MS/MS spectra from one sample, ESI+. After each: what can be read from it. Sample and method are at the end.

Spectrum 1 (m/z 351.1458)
93.0710 (61) (C7H9+)
95.0865 (67) (C7H11+)
107.0865 (83) (C8H11+)
109.1022 (61) (C8H13+)
119.0863 (64) (C9H11+)
123.0812 (78)
133.1019 (60)
145.1018 (56) (C11H13+)
217.1234 (58) (C14H17O2+)
273.1502 (61) (C17H21O3+ (CH2O4 lost))
278.1801 (84)
287.1657 (67)
333.1718 (100)
351.1445 (76) (C18H23O7+ precursor)
-> Best ion formula, uncertain: C18H23O7+. Confidence 0.67. Retention 443 s.

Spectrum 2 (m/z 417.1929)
59.0503 (36) (C3H7O+)
69.0710 (50) (C5H9+)
81.0709 (59) (C6H9+)
93.0709 (50) (C7H9+)
95.0501 (38) (C6H7O+)
95.0867 (45) (C7H11+)
107.0864 (57) (C8H11+)
109.0657 (37) (C7H9O+)
109.1020 (45) (C8H13+)
119.0866 (38) (C9H11+)
121.1020 (37)
126.0227 (100)
135.0810 (36)
417.1927 (76) (C23H29O7+ precursor)
-> Ion C23H29O7+, likely [M+H]+ of C23H28O7; structure open. Confidence 0.76. Retention 458 s.

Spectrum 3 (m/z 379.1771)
81.0709 (66) (C6H9+)
95.0866 (68) (C7H11+)
107.0865 (58) (C8H11+)
109.0658 (58) (C7H9O+)
109.1020 (56) (C8H13+)
119.0863 (57) (C9H11+)
121.1018 (49)
123.0812 (55)
125.0969 (71) (C8H13O+)
133.1020 (55)
315.1606 (55) (C19H23O4+ (CH2O2 + H2O lost))
343.1553 (52) (C20H23O5+ (2 H2O lost))
361.1640 (85)
379.1761 (100) (C20H27O7+ precursor)
-> Ion C20H27O7+, likely [M+H]+ of C20H26O7; structure open. Confidence 0.85. Retention 459 s.

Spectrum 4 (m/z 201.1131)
79.0553 (6) (C6H7+)
81.0710 (17) (C6H9+)
95.0865 (24) (C7H11+)
105.0708 (21) (C8H9+ (C2H8O4 lost))
123.0813 (100)
133.0656 (7) (C9H9O+ (CH8O3 lost))
141.0915 (7) (C8H13O2+ (C2H4O2 lost))
145.1017 (14)
151.0761 (93) (C9H11O2+ (CH6O2 lost))
152.0796 (7)
159.1176 (8)
170.0971 (19)
171.1051 (26)
173.0968 (13)
-> Ion C10H17O4+, likely [M+H]+ of C10H16O4; structure open. Confidence 0.89. Retention 463 s.
Possible structures for C10H16O4 [M+H]+ (probability): COC(=O)C1C(CC=O)CC(O)C1C: 0.13 | COC(=O)C1CC2CCC1C(O)C2O: 0.05 | 2-(4-methoxycarbonylcyclohexyl)acetic acid, COC(=O)C1CCC(CC(=O)O)CC1: 0.04 | methyl 5-(5-oxooxolan-2-yl)pentanoate, COC(=O)CCCCC1CCC(=O)O1: 0.03 | something else: 0.75

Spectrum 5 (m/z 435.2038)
69.0712 (22) (C5H9+)
81.0710 (30) (C6H9+)
83.0502 (25) (C5H7O+)
87.0452 (33) (C4H7O2+)
93.0710 (25) (C7H9+)
95.0501 (24) (C6H7O+)
95.0866 (28) (C7H11+)
107.0862 (23) (C8H11+)
109.1021 (23) (C8H13+)
121.1022 (24)
123.0812 (23)
288.2911 (100)
289.2943 (25)
435.2049 (26) (C23H31O8+ precursor)
-> Best ion formula, uncertain: C23H31O8+. Confidence 0.56. Retention 464 s.

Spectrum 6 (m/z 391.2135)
83.0503 (42) (C5H7O+)
93.0710 (42) (C7H9+)
95.0865 (41) (C7H11+)
107.0864 (53) (C8H11+)
109.0656 (45) (C7H9O+)
109.1021 (41) (C8H13+)
119.0863 (52) (C9H11+)
123.0812 (44)
133.1017 (45)
149.0241 (100) (C8H5O3+)
313.1454 (46) (C19H21O4+ (C3H10O2 lost))
345.1720 (41) (C20H25O5+ (C2H6O lost))
373.1632 (57)
391.2162 (56) (C22H31O6+ precursor)
-> Ion C22H31O6+, likely [M+H]+ of C22H30O6; structure open. Confidence 0.84. Retention 466 s.
Possible structures for C22H30O6 [M+H]+ (probability): Neoquassin, COC1=CC(C)C2CC3OC(O)CC4C(C)=C(OC)C(=O)C(C2(C)C1=O)C34C: 0.37 | CCOC1OC(=O)C23CCC(C)C(C)(CCC4=CC(=O)OC4)C2CCC2OC213: 0.08 | something else: 0.55

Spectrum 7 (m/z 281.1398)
95.0867 (60) (C7H11+)
107.0866 (57) (C8H11+)
119.0864 (69) (C9H11+)
123.0814 (94)
133.1019 (63)
137.0968 (61) (C9H13O+)
161.0970 (67) (C11H13O+)
175.1127 (57) (C12H15O+)
203.1076 (74) (C13H15O2+ (C2H6O3 lost))
221.1169 (71)
263.1293 (76) (C15H19O4+ (H2O lost))
263.1656 (69)
263.2493 (75)
281.1406 (100) (C15H21O5+ precursor)
-> Ion C15H21O5+, likely [M+H]+ of C15H20O5; structure open. Confidence 0.73. Retention 467 s.
Possible structures for C15H20O5 [M+H]+ (probability): Phaseic acid, CC(C=CC1(O)C2(C)COC1(C)CC(=O)C2)=CC(=O)O: 0.10 | something else: 0.90

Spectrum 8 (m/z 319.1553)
91.0552 (51) (C7H7+)
107.0864 (31) (C8H11+)
119.0863 (31) (C9H11+)
171.1174 (33) (C13H15+)
213.1283 (30) (C15H17O+)
241.1241 (27) (C16H17O2+ (C2H6O3 lost))
255.1394 (32) (C17H19O2+ (CH2O2 + H2O lost))
258.1133 (100)
259.1132 (37)
273.1499 (41) (C17H21O3+ (CH2O2 lost))
277.1446 (29) (C16H21O4+ (C2H2O lost))
301.1452 (42) (C18H21O4+ (H2O lost))
301.1814 (31)
319.1552 (98) (C18H23O5+ precursor)
-> Ion C18H23O5+, likely [M+H]+ of C18H22O5; structure open. Confidence 0.86. Retention 474 s.

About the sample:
Source given for the study: environmental samples
Study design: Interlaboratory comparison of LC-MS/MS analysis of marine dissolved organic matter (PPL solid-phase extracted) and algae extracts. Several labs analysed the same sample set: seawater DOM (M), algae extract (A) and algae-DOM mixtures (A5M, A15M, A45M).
Sample metadata: method: laboratory 12; material: algae extract 45% in marine DOM; extract: PPL solid-phase extraction
Dataset: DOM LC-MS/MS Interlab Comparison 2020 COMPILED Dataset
